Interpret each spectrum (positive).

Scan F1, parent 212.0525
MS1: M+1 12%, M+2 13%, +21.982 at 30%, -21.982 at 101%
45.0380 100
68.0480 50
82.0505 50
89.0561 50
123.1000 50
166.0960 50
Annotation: The ion is C7H11NNaO5+. Another ion of the same compound would help confirm this. Some main peaks are unassigned, so the spectrum may be mixed. Retention time: 6.6 min.

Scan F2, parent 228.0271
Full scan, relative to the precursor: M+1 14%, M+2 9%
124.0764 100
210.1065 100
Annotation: Ion formula probably C5H11NO7P+. This scan alone may not settle the call. Some main peaks are unassigned, so the spectrum may be mixed. Retention time: 6.6 min.

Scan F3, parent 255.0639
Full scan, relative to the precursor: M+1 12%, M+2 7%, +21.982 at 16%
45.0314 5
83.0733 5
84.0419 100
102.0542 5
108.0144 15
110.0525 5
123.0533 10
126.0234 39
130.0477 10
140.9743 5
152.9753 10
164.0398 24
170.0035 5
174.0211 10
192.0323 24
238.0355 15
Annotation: The ion is C7H15N2O6S+. Retention time: 6.6 min.

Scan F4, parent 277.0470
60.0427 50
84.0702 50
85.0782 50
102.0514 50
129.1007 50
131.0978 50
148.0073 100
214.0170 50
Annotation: Ion formula probably C7H14N2NaO6S+. Another ion of the same compound would help confirm this. The spectrum may be mixed. Retention time: 6.6 min.

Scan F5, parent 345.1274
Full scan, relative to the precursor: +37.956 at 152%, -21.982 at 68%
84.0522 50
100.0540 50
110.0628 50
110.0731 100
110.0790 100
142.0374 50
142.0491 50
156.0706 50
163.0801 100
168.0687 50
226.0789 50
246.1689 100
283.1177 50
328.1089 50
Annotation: The ion is C12H22N2NaO8+. Another ion of the same compound would help confirm this. Retention time: 6.6 min.

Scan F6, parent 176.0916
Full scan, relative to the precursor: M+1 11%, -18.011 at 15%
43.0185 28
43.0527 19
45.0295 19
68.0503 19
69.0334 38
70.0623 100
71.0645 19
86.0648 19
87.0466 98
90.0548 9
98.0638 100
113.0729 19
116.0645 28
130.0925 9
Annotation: Ion formula probably C7H14NO4+. This spectrum alone may not be enough to confirm it. Some main peaks are unassigned, so the spectrum may be mixed. Retention time: 6.6 min.

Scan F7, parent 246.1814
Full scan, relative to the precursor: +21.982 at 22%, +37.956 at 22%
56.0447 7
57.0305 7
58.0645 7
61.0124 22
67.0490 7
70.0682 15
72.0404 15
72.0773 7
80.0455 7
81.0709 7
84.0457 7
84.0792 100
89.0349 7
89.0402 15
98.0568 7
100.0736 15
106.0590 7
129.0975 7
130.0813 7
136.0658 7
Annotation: Ion formula probably C11H24N3O3+. Class: Carboxylic acids and derivatives. Retention time: 6.6 min.
Peak formulas, by exact mass: 89.0349 C2H5N2O2+; 84.0792 C5H10N+; 81.0709 C6H9+; 58.0645 C3H8N+

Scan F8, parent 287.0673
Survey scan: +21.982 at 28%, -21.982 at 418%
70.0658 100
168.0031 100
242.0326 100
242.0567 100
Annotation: Ion C9H16N2NaO5S+, likely [M+Na]+ of C9H16N2O5S; structure open. Another ion of the same compound would help confirm this. Retention time: 6.6 min.
Peak formulas, by exact mass: 70.0658 C4H8N+

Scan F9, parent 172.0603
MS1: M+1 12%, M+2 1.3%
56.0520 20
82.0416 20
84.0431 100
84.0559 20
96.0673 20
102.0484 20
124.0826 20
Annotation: The ion is C7H10NO4+. Class: Carboxylic acids and derivatives. This scan alone may not settle the call. Retention time: 6.6 min.
Possible structures for C7H11NO5 [M+H-H2O]+ (probability): N-acetyl-dl-glutamic acid, CC(=O)NC(CCC(=O)O)C(=O)O, p=30%; other, p=70%
Peak formulas, by exact mass: 84.0431 C4H6NO+ loss of C3H4O3

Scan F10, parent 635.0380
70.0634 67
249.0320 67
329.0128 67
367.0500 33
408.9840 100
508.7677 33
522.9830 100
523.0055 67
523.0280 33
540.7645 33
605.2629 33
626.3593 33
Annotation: Ion formula probably C18H22N4NaO16P2+. The spectrum may be mixed. Retention time: 6.6 min.

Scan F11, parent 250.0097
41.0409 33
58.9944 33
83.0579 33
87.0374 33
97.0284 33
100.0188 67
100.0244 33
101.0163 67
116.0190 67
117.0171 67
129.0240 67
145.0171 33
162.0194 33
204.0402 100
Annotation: Ion formula probably C5H10NNaO7P+. Another ion of the same compound would help confirm this. Some main peaks are unassigned, so the spectrum may be mixed. The spectrum may be mixed. Retention time: 6.6 min.

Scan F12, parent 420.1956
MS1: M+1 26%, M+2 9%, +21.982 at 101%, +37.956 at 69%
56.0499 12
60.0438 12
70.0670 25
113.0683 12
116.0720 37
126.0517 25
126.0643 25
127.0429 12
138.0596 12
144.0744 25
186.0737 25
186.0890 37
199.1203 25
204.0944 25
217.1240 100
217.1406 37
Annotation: The ion is C17H30N3O9+. This scan alone may not settle the call. Retention time: 6.6 min.

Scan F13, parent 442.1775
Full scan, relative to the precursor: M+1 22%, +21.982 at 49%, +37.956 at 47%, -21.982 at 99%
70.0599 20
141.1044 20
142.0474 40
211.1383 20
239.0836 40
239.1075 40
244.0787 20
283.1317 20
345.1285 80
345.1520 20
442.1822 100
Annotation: Ion C17H29N3NaO9+, likely [M+Na]+ of C17H29N3O9; structure open. Class: Organooxygen compounds. Another ion of the same compound would help confirm this. Retention time: 6.6 min.
Peak formulas, by exact mass: 442.1822 C17H29N3NaO9+ (precursor); 239.1075 C16H15O2+; 142.0474 C4H9NNaO3+

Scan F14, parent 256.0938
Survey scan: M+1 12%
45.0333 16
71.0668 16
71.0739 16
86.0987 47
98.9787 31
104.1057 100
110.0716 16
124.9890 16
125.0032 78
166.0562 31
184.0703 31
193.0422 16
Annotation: The ion is C8H19NO6P+. This scan alone may not settle the call. Retention time: 6.6 min.
Possible structures for C8H18NO6P [M+H]+ (probability): C[N+](C)(C)CCOP(=O)([O-])OCC(=O)CO (in silico), p=9%; CC(OP(=O)([O-])OCC[N+](C)(C)C)C(=O)O (in silico), p=3%; other, p=88%
Peak formulas, by exact mass: 104.1057 C5H14NO+; 45.0333 C2H5O+

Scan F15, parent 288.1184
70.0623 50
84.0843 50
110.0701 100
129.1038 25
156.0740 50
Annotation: Ion formula probably C11H18N3O6+. The spectrum may be mixed. Retention time: 6.6 min.

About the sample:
Organism: Homo sapiens
Instrument: ABI Sciex 6600 TripleTOF
Genotype: wild type
Material: Cultured cells
Strain: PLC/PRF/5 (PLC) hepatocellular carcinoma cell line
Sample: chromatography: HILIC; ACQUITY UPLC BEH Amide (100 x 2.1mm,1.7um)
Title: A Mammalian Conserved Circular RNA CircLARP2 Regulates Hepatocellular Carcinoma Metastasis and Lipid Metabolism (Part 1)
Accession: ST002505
